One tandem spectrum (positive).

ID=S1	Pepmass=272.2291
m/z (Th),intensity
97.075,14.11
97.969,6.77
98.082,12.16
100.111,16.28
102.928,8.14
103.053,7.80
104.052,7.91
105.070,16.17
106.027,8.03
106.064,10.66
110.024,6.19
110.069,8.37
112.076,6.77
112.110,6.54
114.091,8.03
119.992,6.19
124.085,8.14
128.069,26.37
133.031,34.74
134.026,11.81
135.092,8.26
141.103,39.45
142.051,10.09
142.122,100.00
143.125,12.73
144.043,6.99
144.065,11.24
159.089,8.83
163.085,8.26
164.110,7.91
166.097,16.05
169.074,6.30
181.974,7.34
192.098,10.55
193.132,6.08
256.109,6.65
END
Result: Small ions: 112.110 C7H14N+, 100.111 C6H14N+. RT = 1.9 min

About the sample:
Organism: Photorhabdus or Xenorhabdus
Mass spectrometer: impact
Preparation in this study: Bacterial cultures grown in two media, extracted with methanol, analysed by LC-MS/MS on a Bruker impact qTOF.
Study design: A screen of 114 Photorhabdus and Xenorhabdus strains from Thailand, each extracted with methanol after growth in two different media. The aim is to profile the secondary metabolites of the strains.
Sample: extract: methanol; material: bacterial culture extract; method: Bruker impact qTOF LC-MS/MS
Project: PhotoXeno Thai screen
Tags: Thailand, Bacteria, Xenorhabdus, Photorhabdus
